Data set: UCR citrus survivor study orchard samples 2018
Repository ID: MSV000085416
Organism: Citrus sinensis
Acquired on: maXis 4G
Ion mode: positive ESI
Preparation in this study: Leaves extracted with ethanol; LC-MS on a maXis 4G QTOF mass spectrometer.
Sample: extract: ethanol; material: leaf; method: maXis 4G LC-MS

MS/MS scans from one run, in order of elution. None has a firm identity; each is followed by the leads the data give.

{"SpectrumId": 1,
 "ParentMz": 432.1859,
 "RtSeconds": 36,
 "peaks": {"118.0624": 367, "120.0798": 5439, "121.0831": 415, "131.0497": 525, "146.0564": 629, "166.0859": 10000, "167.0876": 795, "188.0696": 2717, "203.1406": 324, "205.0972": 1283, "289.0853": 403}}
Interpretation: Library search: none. No confident formula. Low-mass fragments fit 166.0859 C9H12NO2+, 120.0798 C8H10N+. Often a marker: 120.0798 (phenylalanine immonium); isomers are possible.

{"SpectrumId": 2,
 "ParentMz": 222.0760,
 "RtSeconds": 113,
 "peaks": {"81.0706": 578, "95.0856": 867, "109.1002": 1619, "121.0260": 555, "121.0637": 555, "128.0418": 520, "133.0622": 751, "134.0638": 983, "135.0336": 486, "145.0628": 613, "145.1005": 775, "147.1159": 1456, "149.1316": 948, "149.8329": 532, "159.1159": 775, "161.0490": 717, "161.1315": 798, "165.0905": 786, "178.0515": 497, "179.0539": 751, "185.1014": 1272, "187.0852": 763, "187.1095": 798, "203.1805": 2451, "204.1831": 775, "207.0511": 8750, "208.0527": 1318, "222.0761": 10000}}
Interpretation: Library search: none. Tentative formulas, best first: C11H12NO4+, score 0.10. Low-mass fragments fit 95.0856 C7H11+.

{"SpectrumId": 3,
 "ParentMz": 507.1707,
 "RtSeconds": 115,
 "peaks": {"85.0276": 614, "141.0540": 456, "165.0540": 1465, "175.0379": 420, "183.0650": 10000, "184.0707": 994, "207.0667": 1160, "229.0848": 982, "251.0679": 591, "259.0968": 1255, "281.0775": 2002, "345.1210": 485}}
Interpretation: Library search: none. No confident formula. Precursor loses C12H20O10 to 183.0650. Low-mass fragments fit 85.0276 C4H5O2+.

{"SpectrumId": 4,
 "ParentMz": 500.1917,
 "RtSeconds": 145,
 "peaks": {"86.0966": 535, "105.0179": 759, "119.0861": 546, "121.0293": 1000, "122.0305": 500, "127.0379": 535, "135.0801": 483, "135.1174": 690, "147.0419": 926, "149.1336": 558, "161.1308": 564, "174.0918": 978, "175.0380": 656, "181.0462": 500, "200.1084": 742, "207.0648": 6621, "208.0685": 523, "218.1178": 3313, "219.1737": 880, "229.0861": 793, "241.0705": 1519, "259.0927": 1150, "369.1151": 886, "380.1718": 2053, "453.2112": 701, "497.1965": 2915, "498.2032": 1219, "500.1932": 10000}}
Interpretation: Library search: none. No confident formula. Low-mass fragments fit 135.0801 C9H11O+, 105.0179 C3H5O4+, 86.0966 C5H12N+.

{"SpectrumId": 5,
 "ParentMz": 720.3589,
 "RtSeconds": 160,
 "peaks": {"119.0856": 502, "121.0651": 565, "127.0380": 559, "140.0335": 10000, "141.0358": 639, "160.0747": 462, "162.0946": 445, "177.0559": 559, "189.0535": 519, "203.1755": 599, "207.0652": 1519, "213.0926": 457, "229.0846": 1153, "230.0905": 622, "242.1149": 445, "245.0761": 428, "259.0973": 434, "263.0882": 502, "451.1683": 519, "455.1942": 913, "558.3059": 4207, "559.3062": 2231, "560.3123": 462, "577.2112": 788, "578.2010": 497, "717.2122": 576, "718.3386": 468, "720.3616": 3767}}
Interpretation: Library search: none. Tentative formulas, best first: C32H59NNaO13S+, score 0.14. Precursor loses C6H10O5 to 558.3059. Low-mass fragments fit 140.0335 C6H6NO3+, 119.0856 C9H11+.

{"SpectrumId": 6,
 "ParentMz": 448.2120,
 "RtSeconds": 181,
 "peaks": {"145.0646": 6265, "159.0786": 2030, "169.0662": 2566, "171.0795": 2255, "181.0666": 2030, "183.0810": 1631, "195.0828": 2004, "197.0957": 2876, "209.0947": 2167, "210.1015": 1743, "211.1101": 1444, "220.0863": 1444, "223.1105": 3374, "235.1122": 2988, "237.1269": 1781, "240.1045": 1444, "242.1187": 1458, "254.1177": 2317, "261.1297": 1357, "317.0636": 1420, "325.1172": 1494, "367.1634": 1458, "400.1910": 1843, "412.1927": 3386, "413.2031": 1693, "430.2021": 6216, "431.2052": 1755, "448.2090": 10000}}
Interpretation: Ion formula probably C24H31FNO6+. Confidence 0.57.
Peaks: 169.0662: C9H10FO2+; 171.0795: C12H11O+; 183.0810: C10H12FO2+; 209.0947: C15H13O+; 211.1101: C15H15O+; 223.1105: C16H15O+; 235.1122: C14H16FO2+; 242.1187: C12H17FNO3+; 254.1177: C13H17FNO3+; 400.1910: C23H27FNO4+; 430.2021: C24H29FNO5+; 448.2090: C24H31FNO6+ (precursor)

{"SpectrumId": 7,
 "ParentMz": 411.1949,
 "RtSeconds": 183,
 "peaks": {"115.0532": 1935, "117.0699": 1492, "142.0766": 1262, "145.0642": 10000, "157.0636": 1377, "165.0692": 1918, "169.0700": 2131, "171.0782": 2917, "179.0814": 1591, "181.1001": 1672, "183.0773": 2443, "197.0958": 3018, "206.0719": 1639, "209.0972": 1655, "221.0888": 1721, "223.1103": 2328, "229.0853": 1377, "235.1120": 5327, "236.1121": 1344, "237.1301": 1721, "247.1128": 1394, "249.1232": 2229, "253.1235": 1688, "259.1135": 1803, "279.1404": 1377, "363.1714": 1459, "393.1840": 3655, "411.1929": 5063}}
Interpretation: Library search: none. No confident formula. Precursor loses H2O to 393.1840. Low-mass fragments fit 117.0699 C9H9+, 115.0532 C9H7+.

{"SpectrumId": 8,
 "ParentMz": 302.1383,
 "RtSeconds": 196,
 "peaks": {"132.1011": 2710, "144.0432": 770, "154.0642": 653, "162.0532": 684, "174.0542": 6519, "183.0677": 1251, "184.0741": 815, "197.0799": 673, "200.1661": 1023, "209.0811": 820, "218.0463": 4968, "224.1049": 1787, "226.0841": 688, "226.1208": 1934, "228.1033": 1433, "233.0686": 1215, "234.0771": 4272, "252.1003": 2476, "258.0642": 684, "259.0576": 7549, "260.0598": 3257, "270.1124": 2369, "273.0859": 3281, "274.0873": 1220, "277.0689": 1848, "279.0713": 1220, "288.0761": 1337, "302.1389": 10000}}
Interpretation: Ion formula probably C17H20NO4+.

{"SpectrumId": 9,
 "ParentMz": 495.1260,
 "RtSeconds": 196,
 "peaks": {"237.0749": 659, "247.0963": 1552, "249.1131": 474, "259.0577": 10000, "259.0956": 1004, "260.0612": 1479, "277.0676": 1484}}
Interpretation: Ion formula probably C24H24NaO10+. Confidence 0.85.
Peaks: 237.0749: C12H13O5+; 247.0963: C14H15O4+; 259.0577: C12H12NaO5+; 259.0956: C15H15O4+; 277.0676: C12H14NaO6+

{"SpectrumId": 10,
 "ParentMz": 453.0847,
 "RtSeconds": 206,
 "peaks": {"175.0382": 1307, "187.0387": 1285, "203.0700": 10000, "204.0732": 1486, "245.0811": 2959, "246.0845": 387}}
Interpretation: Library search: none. No confident formula.

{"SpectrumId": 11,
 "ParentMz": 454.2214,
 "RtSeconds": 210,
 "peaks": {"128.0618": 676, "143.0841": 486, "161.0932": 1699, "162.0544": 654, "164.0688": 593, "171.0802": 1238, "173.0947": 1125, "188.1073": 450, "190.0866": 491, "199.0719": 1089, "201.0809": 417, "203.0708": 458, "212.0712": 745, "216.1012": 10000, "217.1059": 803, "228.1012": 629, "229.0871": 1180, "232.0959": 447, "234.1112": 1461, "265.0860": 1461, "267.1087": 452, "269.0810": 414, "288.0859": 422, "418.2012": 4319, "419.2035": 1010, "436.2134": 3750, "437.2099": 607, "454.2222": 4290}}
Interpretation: Ion formula probably C26H32NO6+. Confidence 0.59.
Peaks: 143.0841: C11H11+; 162.0544: C9H8NO2+; 171.0802: C12H11O+; 173.0947: C12H13O+; 216.1012: C13H14NO2+; 228.1012: C14H14NO2+; 229.0871: C17H11N+•; 232.0959: C13H14NO3+; 234.1112: C13H16NO3+; 288.0859: C15H14NO5+; 418.2012: C26H28NO4+; 454.2222: C26H32NO6+ (precursor)

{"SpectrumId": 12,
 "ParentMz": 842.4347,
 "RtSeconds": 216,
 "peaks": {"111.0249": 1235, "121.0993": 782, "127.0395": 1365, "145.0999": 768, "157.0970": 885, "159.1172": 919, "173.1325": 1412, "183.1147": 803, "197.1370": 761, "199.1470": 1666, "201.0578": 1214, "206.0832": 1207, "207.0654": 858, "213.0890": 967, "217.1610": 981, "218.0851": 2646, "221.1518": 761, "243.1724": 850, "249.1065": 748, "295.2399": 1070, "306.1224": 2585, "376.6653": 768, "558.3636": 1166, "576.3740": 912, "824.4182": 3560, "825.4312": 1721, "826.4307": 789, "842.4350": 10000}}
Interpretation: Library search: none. No confident formula. Low-mass fragments fit 173.1325 C13H17+, 157.0970 C7H13N2O2+, 145.0999 C11H13+.

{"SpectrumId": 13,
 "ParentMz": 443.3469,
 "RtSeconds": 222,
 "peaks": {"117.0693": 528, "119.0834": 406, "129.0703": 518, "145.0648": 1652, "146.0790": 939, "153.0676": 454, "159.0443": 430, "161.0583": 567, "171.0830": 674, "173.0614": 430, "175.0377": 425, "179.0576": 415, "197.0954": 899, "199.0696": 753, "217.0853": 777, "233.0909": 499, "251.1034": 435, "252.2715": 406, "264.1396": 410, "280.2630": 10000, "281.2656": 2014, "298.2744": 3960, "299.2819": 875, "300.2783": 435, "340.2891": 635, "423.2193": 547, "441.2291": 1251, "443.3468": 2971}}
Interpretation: Ion formula probably C24H47N2O5+. Confidence 0.58.
Peaks: 117.0693: C9H9+; 129.0703: C10H9+; 145.0648: C10H9O+; 159.0443: C10H7O2+; 161.0583: C10H9O2+; 175.0377: C10H7O3+; 197.0954: C14H13O+; 199.0696: C8H11N2O4+; 217.0853: C13H13O3+; 280.2630: C18H34NO+; 443.3468: C24H47N2O5+ (precursor)
Ranked candidates for C24H46N2O5 [M+H]+: CCC1CCCC(C)CCC(OC2OC(C)C(O)C(N)C2O)C(CC)CCCNC1=O: 0.38; CCC1CCCC(CC)C(=O)NCCCC(C)C(OC2OC(C)C(O)C(N)C2O)CC1: 0.07; not listed: 0.55

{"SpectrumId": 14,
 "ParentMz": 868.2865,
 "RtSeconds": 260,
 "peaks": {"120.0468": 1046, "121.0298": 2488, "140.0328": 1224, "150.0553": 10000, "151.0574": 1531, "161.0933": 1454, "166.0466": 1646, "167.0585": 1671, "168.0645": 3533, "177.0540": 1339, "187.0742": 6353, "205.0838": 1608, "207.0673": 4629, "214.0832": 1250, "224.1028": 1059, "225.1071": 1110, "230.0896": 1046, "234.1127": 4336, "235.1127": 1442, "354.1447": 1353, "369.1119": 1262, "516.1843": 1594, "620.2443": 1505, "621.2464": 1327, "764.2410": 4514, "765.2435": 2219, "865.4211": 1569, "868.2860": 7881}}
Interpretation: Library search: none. No confident formula.

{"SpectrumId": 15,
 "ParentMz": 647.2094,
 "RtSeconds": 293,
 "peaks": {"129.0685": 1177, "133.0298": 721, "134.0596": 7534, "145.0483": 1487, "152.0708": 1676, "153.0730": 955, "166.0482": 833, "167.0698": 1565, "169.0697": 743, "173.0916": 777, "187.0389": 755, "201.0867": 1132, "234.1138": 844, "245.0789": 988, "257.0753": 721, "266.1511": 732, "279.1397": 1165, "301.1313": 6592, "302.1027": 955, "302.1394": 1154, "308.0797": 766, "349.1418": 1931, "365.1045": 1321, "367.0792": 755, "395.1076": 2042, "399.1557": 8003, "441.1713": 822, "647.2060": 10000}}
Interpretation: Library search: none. No confident formula. Low-mass fragments fit 173.0916 C7H13N2O3+, 167.0698 C9H11O3+.
